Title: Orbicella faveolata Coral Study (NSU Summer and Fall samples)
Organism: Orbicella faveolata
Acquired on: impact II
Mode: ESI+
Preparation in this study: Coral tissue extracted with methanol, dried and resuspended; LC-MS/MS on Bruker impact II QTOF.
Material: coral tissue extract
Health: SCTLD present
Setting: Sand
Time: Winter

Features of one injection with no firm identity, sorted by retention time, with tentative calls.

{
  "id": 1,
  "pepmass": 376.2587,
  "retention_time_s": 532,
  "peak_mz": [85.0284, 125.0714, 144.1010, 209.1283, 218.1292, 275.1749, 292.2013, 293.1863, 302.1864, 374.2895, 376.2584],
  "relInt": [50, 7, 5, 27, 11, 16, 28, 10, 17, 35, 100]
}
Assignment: Tentatively CC(C)(C)C(=O)Nc1cc(NC(=O)C(C)(C)C)cc(NC(=O)C(C)(C)C)c1 (C21H33N3O3, [M+H]+). Likely class: Benzene and substituted derivatives. A better scan would help confirm this.
Peak formulas, by exact mass: 85.0284 = C4H5O2+; 125.0714 = C6H9N2O+; 209.1283 = C11H17N2O2+; 218.1292 = C12H16N3O+; 275.1749 = C16H23N2O2+; 292.2013 = C16H26N3O2+ loss of C5H8O; 293.1863 = C16H25N2O3+ loss of C5H9N; 302.1864 = C17H24N3O2+ loss of C4H10O; 376.2584 = C21H34N3O3+ precursor
Candidates for C21H33N3O3 [M+H]+, with the chance of each: CC(C)(C)C(=O)Nc1cc(NC(=O)C(C)(C)C)cc(NC(=O)C(C)(C)C)c1: 65%; not listed: 35%

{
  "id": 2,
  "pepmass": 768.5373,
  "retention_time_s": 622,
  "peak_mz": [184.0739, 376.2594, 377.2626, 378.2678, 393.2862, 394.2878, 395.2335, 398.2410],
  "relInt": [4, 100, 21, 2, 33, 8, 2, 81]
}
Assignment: Tentatively CC(C)(C)C(=O)Nc1cc(NC(=O)C(C)(C)C)cc(NC(=O)C(C)(C)C)c1 (C21H33N3O3, [2M+NH4]+). Likely class: Benzene and substituted derivatives. This ion alone may not settle the call.
Peak formulas, by exact mass: 376.2594 = C21H34N3O3+; 393.2862 = C21H37N4O3+; 398.2410 = C18H32N5O5+

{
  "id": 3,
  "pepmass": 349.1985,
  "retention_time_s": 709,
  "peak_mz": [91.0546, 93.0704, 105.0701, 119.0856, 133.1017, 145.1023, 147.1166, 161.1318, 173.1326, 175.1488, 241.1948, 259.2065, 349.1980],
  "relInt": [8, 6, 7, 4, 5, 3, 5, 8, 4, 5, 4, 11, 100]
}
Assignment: Tentative composition C18H30NaO5+. A better scan would help confirm this.
Peak formulas, by exact mass: 91.0546 = C7H7+; 93.0704 = C7H9+; 105.0701 = C8H9+; 119.0856 = C9H11+; 133.1017 = C10H13+; 147.1166 = C11H15+; 161.1318 = C12H17+; 173.1326 = C13H17+; 175.1488 = C13H19+; 349.1980 = C18H30NaO5+ precursor

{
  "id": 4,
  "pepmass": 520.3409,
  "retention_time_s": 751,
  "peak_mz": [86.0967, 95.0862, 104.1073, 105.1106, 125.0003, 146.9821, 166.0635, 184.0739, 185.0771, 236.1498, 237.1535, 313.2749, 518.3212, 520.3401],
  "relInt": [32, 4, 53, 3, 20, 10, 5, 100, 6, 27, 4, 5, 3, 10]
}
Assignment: C26H51NO7P+; most likely C26H50NO7P as [M+H]+. No structure assigned. Likely class: Glycerophospholipids.
Peak formulas, by exact mass: 86.0967 = C5H12N+; 95.0862 = C7H11+; 104.1073 = C5H14NO+; 125.0003 = C2H6O4P+; 166.0635 = C5H13NO3P+; 313.2749 = C19H37O3+; 520.3401 = C26H51NO7P+ precursor

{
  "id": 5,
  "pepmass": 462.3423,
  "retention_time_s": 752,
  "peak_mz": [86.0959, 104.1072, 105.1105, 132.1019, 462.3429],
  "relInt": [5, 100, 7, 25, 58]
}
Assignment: [M+H]+ of C24H47NO7; a weak lead is LDGCC 14:0, CCCCCCCCCCCCCC(=O)OCC(O)COC(OCC[N+](C)(C)C)C(=O)[O-] or something close to it.
Peak formulas, by exact mass: 86.0959 = C5H12N+; 104.1072 = C5H14NO+; 132.1019 = C6H14NO2+; 462.3429 = C24H48NO7+ precursor
Candidates for C24H47NO7 [M+H]+, with the chance of each: LDGCC 14:0, CCCCCCCCCCCCCC(=O)OCC(O)COC(OCC[N+](C)(C)C)C(=O)[O-]: 63%; not listed: 37%

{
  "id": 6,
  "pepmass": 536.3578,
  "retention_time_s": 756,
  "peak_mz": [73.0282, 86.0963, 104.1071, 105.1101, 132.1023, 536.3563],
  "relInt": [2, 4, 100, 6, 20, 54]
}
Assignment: [M+H]+ of C30H49NO7; probably LDGCC 20:5, CCC=CCC=CCC=CCC=CCC=CCCCC(=O)OCC(O)COC(OCC[N+](C)(C)C)C(=O)[O-] or a near isomer. A better scan would help confirm this.
Peak formulas, by exact mass: 86.0963 = C5H12N+; 104.1071 = C5H14NO+; 132.1023 = C6H14NO2+; 536.3563 = C30H50NO7+ precursor
Candidates for C30H49NO7 [M+H]+, with the chance of each: LDGCC 20:5, CCC=CCC=CCC=CCC=CCC=CCCCC(=O)OCC(O)COC(OCC[N+](C)(C)C)C(=O)[O-]: 73%; not listed: 27%

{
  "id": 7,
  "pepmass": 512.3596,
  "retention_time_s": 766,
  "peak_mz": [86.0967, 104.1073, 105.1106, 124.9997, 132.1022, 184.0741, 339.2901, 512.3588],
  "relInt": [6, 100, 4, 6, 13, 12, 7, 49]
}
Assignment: Fragments with one fitting formula: 132.1022 C6H14NO2+, 104.1073 C5H14NO+, 86.0967 C5H12N+. Often a marker: 104.1073 (choline); isomers are possible.

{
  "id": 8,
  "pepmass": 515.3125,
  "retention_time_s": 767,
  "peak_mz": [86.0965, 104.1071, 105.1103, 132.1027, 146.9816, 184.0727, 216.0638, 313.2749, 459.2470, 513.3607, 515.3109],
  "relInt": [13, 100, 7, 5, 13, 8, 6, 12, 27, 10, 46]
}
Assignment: Fragments with one fitting formula: 104.1071 C5H14NO+, 86.0965 C5H12N+. Often a marker: 104.1071 (choline); isomers are possible.

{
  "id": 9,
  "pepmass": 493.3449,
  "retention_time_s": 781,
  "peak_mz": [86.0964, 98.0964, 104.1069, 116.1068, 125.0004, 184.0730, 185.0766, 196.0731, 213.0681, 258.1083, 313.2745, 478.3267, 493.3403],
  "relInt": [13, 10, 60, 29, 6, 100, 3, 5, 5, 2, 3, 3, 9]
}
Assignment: Fragments with one fitting formula: 116.1068 C6H14NO+, 104.1069 C5H14NO+, 98.0964 C6H12N+, 86.0964 C5H12N+. Often a marker: 104.1069 (choline); isomers are possible.

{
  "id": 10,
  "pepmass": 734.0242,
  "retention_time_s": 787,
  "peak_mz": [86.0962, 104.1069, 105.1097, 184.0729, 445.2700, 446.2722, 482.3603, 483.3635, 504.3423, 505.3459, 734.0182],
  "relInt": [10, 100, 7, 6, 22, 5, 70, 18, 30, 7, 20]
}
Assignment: Fragments with one fitting formula: 104.1069 C5H14NO+, 86.0962 C5H12N+. Often a marker: 104.1069 (choline); isomers are possible.

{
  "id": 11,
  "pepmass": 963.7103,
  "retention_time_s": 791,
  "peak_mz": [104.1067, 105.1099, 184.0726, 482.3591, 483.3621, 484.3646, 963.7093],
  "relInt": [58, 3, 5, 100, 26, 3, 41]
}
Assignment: Tentative composition C48H105N2O12P2+. Likely class: Glycerophospholipids.
Peak formulas, by exact mass: 104.1067 = C5H14NO+; 482.3591 = C24H53NO6P+; 963.7093 = C48H105N2O12P2+ precursor

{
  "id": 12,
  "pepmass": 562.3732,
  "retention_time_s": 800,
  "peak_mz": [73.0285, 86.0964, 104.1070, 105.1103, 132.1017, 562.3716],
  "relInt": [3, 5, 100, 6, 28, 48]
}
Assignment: [M+H]+ of C32H51NO7; a weak lead is LDGCC 22:6, CCC=CCC=CCC=CCC=CCC=CCC=CCCC(=O)OCC(O)COC(OCC[N+](C)(C)C)C(=O)[O-] or something close to it.
Peak formulas, by exact mass: 86.0964 = C5H12N+; 104.1070 = C5H14NO+; 132.1017 = C6H14NO2+; 562.3716 = C32H52NO7+ precursor
Candidates for C32H51NO7 [M+H]+, with the chance of each: LDGCC 22:6, CCC=CCC=CCC=CCC=CCC=CCC=CCCC(=O)OCC(O)COC(OCC[N+](C)(C)C)C(=O)[O-]: 66%; CCC=CCC=CCC=CCC=CCC=CCC=CCCC(=O)OC(CO)COC(OCC[N+](C)(C)C)C(=O)[O-] (in silico): 3%; not listed: 31%

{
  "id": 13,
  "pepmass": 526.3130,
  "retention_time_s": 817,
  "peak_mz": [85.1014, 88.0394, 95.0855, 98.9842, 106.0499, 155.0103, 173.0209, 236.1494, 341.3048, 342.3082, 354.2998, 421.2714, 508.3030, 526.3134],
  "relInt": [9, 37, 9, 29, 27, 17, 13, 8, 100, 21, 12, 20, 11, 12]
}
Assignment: A weak lead: LPS 18:0, C24H48NO9P, [M+H]+.
Peak formulas, by exact mass: 85.1014 = C6H13+; 88.0394 = C3H6NO2+; 95.0855 = C7H11+; 98.9842 = H4O4P+; 106.0499 = C3H8NO3+; 155.0103 = C3H8O5P+; 173.0209 = C3H10O6P+; 236.1494 = C10H22NO5+; 341.3048 = C21H41O3+; 354.2998 = C21H40NO3+; 421.2714 = C21H42O6P+; 508.3030 = C24H47NO8P+ loss of H2O; 526.3134 = C24H49NO9P+ precursor

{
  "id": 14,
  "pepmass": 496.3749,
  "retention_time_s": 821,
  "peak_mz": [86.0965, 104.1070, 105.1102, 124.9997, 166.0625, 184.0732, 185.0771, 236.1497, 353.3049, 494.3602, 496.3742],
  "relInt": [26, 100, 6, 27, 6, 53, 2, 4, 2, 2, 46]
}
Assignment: Probably LPC O-17:0, C25H54NO6P, as [M+H]+.
Peak formulas, by exact mass: 86.0965 = C5H12N+; 104.1070 = C5H14NO+; 124.9997 = C2H6O4P+; 166.0625 = C5H13NO3P+; 496.3742 = C25H55NO6P+ precursor

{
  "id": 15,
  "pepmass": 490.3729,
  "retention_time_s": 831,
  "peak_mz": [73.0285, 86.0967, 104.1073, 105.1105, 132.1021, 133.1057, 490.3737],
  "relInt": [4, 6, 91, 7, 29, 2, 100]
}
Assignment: [M+H]+ of C26H51NO7; probably LDGCC 16:0, CCCCCCCCCCCCCCCC(=O)OCC(O)COC(OCC[N+](C)(C)C)C(=O)[O-] or a near isomer.
Peak formulas, by exact mass: 86.0967 = C5H12N+; 104.1073 = C5H14NO+; 132.1021 = C6H14NO2+; 490.3737 = C26H52NO7+ precursor
Candidates for C26H51NO7 [M+H]+, with the chance of each: LDGCC 16:0, CCCCCCCCCCCCCCCC(=O)OCC(O)COC(OCC[N+](C)(C)C)C(=O)[O-]: 84%; not listed: 16%

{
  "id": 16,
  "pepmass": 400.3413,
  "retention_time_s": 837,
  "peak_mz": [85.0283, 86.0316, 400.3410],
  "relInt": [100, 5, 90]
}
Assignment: Composition C23H46NO4+; not identified further. Likely class: Fatty Acyls.
Peak formulas, by exact mass: 85.0283 = C4H5O2+; 400.3410 = C23H46NO4+ precursor

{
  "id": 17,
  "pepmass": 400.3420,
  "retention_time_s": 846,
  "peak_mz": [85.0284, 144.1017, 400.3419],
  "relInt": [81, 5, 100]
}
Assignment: Composition C23H46NO4+; not identified further.
Peak formulas, by exact mass: 85.0284 = C4H5O2+; 144.1017 = C7H14NO2+; 400.3419 = C23H46NO4+ precursor

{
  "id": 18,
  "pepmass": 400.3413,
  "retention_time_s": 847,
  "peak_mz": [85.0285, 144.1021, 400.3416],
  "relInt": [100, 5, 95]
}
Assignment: Composition C23H46NO4+; not identified further. Likely class: Fatty Acyls.
Peak formulas, by exact mass: 85.0285 = C4H5O2+; 144.1021 = C7H14NO2+; 400.3416 = C23H46NO4+ precursor

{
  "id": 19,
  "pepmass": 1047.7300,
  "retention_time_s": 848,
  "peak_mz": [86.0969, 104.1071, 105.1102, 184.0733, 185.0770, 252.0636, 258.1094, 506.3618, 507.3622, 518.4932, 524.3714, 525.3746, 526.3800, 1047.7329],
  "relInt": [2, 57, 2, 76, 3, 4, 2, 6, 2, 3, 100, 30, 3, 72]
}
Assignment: Composition C52H109N2O14P2+; not identified further. Likely class: Glycerophospholipids.
Peak formulas, by exact mass: 104.1071 = C5H14NO+; 1047.7329 = C52H109N2O14P2+ precursor

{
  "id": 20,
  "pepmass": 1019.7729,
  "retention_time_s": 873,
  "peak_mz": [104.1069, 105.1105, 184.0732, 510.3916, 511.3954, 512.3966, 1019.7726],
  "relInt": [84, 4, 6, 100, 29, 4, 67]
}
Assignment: Tentative composition C52H113N2O12P2+.
Peak formulas, by exact mass: 104.1069 = C5H14NO+; 510.3916 = C26H57NO6P+; 1019.7726 = C52H113N2O12P2+ precursor

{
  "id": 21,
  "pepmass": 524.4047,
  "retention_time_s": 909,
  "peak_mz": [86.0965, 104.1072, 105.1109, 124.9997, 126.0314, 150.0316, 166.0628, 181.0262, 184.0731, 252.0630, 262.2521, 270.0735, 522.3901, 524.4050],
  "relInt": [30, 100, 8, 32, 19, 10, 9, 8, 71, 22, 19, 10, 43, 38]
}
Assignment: A weak lead: LPC O-19:0, C27H58NO6P, [M+H]+.
Peak formulas, by exact mass: 86.0965 = C5H12N+; 104.1072 = C5H14NO+; 124.9997 = C2H6O4P+; 126.0314 = C2H9NO3P+; 150.0316 = C4H9NO3P+; 166.0628 = C5H13NO3P+; 181.0262 = C5H10O5P+; 262.2521 = C18H32N+; 524.4050 = C27H59NO6P+ precursor

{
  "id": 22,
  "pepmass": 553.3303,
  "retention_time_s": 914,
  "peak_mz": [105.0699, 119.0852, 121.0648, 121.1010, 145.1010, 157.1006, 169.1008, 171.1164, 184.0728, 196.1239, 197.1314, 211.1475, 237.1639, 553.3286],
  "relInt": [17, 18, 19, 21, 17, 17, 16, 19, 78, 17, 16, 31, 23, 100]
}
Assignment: Fragments with one fitting formula: 171.1164 C13H15+, 169.1008 C13H13+, 145.1010 C11H13+, 121.1010 C9H13+, 121.0648 C8H9O+, 119.0852 C9H11+, 105.0699 C8H9+.

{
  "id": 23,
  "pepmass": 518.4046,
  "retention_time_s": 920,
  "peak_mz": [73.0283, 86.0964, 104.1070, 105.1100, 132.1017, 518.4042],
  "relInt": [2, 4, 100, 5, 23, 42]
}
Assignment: [M+H]+ of C28H55NO7; a weak lead is LDGCC 18:0, CCCCCCCCCCCCCCCCCC(=O)OCC(O)COC(OCC[N+](C)(C)C)C(=O)[O-] or something close to it.
Peak formulas, by exact mass: 86.0964 = C5H12N+; 104.1070 = C5H14NO+; 132.1017 = C6H14NO2+; 518.4042 = C28H56NO7+ precursor
Candidates for C28H55NO7 [M+H]+, with the chance of each: LDGCC 18:0, CCCCCCCCCCCCCCCCCC(=O)OCC(O)COC(OCC[N+](C)(C)C)C(=O)[O-]: 61%; not listed: 39%

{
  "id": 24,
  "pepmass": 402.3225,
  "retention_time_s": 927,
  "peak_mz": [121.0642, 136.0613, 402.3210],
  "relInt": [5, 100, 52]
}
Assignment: C23H40N5O+; most likely C23H39N5O as [M+H]+. No structure assigned.
Peak formulas, by exact mass: 121.0642 = C8H9O+; 136.0613 = C5H6N5+; 402.3210 = C23H40N5O+ precursor

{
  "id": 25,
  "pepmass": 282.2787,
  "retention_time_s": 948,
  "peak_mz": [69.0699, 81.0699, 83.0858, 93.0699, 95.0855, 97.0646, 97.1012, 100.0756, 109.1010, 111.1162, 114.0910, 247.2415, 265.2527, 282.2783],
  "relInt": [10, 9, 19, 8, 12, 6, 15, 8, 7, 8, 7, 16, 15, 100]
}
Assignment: A weak lead: FA 18:1 amide, C18H35NO, [M+H]+.
Peak formulas, by exact mass: 69.0699 = C5H9+; 81.0699 = C6H9+; 83.0858 = C6H11+; 93.0699 = C7H9+; 95.0855 = C7H11+; 97.0646 = C6H9O+; 97.1012 = C7H13+; 100.0756 = C5H10NO+; 109.1010 = C8H13+; 111.1162 = C8H15+; 114.0910 = C6H12NO+; 247.2415 = C18H31+ loss of H2O + NH3; 265.2527 = C18H33O+ loss of NH3; 282.2783 = C18H36NO+ precursor

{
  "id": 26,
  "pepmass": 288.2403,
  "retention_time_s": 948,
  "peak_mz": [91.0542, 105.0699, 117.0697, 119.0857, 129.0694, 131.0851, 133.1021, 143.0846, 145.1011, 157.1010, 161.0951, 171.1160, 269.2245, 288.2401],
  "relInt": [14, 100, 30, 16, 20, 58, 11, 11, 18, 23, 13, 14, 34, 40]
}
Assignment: Not annotated.

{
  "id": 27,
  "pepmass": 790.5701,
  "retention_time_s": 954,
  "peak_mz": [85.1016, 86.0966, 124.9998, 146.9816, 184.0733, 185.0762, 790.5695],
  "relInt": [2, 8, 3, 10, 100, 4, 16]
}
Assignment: Tentative composition C44H82NNaO7P+. Likely class: Glycerophospholipids.
Peak formulas, by exact mass: 86.0966 = C5H12N+; 146.9816 = C2H5NaO4P+; 790.5695 = C44H82NNaO7P+ precursor

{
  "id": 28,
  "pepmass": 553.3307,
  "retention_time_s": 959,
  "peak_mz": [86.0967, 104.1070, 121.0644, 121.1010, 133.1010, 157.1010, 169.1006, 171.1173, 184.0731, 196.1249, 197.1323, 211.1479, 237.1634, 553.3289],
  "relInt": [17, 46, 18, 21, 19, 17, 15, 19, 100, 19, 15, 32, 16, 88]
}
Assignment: Fragments with one fitting formula: 171.1173 C13H15+, 169.1006 C13H13+, 157.1010 C12H13+, 133.1010 C10H13+, 121.1010 C9H13+, 104.1070 C5H14NO+, 86.0967 C5H12N+. Often a marker: 104.1070 (choline); isomers are possible.

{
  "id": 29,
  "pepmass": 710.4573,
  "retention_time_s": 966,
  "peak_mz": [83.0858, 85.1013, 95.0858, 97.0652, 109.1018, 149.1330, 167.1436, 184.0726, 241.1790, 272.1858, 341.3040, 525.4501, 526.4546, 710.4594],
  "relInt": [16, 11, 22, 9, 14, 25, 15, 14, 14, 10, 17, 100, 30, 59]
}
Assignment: A weak lead: PS 29:0;O, C35H68NO11P, [M+H]+.
Peak formulas, by exact mass: 83.0858 = C6H11+; 85.1013 = C6H13+; 95.0858 = C7H11+; 97.0652 = C6H9O+; 109.1018 = C8H13+; 149.1330 = C11H17+; 167.1436 = C11H19O+; 272.1858 = C14H26NO4+; 341.3040 = C21H41O3+; 525.4501 = C32H61O5+; 710.4594 = C35H69NO11P+ precursor
